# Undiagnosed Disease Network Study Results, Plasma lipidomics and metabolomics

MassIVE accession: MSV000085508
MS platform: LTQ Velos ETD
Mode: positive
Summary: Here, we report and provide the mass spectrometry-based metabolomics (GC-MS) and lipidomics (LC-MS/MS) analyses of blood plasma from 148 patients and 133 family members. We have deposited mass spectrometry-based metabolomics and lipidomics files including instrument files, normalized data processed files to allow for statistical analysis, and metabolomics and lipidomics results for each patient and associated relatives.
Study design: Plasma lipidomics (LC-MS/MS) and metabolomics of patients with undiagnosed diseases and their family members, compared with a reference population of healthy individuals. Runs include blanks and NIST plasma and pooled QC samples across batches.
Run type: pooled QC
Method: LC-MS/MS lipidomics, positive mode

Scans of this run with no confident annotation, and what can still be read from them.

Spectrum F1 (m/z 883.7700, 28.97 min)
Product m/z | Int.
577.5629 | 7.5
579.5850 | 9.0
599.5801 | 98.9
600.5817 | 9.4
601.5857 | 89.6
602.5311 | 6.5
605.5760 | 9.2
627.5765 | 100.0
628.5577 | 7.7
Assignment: Composition C55H104NaO6+; not identified further. This scan alone may not settle the call.

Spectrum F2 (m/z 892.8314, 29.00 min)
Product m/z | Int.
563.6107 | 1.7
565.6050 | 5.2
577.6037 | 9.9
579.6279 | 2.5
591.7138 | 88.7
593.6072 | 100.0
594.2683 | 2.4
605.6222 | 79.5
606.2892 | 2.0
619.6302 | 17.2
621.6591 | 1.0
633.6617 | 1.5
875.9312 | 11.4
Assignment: Ion formula probably C56H110NO6+. (p = 0.64).
Peaks: 605.6222 C41H81O2+

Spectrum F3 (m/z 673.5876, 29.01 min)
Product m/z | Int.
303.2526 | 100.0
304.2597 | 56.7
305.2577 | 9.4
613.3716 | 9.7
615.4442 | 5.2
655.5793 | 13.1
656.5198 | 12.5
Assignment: Composition C45H78NaO2+; not identified further. This scan alone may not settle the call.

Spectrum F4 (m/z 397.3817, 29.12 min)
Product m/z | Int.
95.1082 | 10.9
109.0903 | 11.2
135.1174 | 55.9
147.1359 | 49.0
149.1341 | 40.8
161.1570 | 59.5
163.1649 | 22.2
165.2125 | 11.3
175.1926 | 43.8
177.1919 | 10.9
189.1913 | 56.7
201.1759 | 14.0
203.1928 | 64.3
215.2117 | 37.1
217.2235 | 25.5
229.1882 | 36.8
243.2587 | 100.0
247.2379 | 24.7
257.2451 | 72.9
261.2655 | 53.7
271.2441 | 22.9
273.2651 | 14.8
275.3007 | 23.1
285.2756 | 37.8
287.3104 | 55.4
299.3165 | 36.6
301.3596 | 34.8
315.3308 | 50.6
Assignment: Ion formula probably C29H49+. This scan alone may not settle the call. Some main peaks are unassigned, so the spectrum may be mixed.

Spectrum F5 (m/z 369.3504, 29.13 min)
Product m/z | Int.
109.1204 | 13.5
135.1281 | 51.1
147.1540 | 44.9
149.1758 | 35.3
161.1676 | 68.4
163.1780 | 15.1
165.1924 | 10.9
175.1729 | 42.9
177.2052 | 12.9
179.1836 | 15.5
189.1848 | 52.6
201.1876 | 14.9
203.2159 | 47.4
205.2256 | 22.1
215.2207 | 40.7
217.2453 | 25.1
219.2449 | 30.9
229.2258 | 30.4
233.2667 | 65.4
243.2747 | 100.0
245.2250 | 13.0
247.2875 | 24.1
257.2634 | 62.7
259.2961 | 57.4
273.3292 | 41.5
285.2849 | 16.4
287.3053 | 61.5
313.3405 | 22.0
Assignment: Ion formula probably C27H45+. This scan alone may not settle the call. Some main peaks are unassigned, so the spectrum may be mixed.

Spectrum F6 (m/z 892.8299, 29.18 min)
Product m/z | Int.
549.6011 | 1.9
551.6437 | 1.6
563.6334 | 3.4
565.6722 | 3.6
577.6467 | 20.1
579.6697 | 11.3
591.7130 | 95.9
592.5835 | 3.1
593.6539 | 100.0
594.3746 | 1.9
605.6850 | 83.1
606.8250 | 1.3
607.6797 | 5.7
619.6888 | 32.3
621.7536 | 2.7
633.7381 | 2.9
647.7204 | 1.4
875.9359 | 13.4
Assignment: Ion formula probably C56H110NO6+.

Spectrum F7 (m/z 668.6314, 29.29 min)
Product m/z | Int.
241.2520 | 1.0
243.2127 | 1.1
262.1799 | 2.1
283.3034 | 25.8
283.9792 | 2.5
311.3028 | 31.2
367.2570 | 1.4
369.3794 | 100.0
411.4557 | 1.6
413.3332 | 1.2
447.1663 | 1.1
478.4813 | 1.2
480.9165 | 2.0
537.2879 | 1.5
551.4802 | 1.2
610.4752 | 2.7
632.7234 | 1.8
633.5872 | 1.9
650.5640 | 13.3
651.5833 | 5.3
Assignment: Ion formula probably C45H82NO2+. This scan alone may not settle the call. Some main peaks are unassigned, so the spectrum may be mixed.

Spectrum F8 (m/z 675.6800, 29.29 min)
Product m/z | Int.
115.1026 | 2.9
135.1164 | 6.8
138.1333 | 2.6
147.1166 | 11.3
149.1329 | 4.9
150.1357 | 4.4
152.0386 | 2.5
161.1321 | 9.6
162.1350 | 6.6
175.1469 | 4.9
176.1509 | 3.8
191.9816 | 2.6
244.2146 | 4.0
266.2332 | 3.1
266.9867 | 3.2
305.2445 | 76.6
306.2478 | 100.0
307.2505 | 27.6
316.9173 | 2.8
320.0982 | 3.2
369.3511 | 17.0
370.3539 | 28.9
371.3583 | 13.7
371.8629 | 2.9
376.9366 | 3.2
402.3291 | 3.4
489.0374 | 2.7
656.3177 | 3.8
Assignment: Small ions: 161.1321 C12H17+, 147.1166 C11H15+, 135.1164 C10H15+. No confident formula. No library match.

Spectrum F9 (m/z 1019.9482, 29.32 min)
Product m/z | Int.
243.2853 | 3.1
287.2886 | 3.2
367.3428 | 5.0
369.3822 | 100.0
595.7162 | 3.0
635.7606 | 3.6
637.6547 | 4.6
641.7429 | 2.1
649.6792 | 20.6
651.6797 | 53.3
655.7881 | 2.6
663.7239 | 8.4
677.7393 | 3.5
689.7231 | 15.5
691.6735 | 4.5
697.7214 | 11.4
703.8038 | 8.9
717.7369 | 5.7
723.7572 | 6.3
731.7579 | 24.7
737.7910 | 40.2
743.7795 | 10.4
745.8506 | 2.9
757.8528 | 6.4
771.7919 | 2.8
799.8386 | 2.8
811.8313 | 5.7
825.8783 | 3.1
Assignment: Ion formula probably C72H123O2+. This scan alone may not settle the call.

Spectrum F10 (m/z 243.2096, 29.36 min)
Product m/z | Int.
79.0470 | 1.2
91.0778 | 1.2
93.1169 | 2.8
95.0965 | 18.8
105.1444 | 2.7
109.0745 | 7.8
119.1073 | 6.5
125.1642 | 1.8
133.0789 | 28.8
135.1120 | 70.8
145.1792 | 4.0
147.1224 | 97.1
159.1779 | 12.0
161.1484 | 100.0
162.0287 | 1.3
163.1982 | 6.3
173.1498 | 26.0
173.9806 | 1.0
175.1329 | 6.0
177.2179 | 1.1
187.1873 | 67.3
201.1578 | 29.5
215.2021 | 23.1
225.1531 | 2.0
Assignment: Composition C18H27+; not identified further. This scan alone may not settle the call. Some main peaks are unassigned, so the spectrum may be mixed.

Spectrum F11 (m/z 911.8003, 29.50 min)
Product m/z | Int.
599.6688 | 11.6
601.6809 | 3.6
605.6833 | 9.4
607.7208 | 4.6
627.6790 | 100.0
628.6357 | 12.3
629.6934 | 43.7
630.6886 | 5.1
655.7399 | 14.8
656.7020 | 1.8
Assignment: Likely formula C57H108O6 ([M+Na]+, ion C57H108NaO6+). Class: Glycerolipids. This scan alone may not settle the call. (p = 0.81).
Peaks: 629.6934 C45H89+; 627.6790 C45H87+

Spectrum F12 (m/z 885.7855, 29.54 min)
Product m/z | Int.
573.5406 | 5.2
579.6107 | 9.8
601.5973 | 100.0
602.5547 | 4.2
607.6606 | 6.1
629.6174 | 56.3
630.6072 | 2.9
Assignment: Composition C55H106NaO6+; not identified further. This scan alone may not settle the call.

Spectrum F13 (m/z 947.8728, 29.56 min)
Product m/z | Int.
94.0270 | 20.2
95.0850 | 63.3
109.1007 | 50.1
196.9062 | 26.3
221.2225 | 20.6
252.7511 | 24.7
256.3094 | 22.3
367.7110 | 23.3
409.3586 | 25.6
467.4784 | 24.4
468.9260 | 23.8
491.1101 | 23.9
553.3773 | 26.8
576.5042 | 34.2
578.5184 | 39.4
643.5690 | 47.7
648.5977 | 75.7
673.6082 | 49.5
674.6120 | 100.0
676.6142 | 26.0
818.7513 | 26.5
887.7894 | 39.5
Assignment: Ion formula probably C59H115N2O6+. This scan alone may not settle the call.

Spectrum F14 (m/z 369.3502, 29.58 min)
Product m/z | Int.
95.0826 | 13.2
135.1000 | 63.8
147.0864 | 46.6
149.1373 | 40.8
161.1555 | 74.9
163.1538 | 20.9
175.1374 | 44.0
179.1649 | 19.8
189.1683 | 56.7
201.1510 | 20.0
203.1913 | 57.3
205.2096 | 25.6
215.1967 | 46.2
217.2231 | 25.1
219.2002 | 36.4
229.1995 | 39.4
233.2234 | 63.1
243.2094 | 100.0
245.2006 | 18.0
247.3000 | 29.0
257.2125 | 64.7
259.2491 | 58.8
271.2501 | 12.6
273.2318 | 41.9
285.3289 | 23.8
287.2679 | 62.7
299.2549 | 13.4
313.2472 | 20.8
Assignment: Ion formula probably C27H45+. Some main peaks are unassigned, so the spectrum may be mixed.

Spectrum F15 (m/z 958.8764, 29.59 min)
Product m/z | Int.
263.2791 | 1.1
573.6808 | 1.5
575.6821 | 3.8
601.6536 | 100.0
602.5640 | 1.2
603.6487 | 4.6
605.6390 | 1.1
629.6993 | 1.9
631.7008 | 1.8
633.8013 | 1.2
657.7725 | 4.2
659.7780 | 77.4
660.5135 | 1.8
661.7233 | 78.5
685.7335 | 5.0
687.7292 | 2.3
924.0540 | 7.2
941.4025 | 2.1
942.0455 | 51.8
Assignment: Ion formula probably C61H116NO6+.

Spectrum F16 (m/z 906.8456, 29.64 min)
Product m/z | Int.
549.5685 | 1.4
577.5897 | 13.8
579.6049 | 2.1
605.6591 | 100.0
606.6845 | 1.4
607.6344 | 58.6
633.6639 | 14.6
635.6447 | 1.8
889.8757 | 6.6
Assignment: Likely formula C57H108O6 ([M+NH4]+, ion C57H112NO6+). Class: Glycerolipids. (p = 0.89).
Peaks: 605.6591 C42H85O+; 577.5897 C39H77O2+

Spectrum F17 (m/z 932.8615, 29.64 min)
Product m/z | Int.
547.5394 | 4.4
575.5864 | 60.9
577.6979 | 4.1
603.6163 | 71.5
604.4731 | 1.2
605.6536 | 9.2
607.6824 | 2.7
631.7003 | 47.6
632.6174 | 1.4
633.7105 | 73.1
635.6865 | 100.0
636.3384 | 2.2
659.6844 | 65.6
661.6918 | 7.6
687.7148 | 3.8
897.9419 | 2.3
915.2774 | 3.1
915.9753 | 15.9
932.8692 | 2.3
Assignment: Ion formula probably C59H114NO6+.

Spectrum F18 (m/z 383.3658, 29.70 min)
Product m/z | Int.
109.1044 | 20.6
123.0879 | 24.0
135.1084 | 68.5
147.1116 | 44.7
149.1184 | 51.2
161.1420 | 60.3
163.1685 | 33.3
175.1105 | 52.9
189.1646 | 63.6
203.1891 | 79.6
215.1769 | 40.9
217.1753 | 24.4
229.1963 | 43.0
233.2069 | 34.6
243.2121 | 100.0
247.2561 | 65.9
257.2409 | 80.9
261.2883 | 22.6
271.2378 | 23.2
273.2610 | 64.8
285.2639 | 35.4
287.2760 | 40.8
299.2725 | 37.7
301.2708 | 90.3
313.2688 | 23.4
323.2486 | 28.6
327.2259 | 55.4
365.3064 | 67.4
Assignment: Composition C28H47+; not identified further. This scan alone may not settle the call. Some main peaks are unassigned, so the spectrum may be mixed.

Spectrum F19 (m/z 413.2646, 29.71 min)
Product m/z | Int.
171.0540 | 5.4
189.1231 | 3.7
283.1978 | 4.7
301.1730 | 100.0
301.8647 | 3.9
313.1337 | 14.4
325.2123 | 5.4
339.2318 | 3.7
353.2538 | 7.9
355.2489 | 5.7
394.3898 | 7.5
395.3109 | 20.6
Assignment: Ion formula probably C24H38NaO4+. This scan alone may not settle the call.
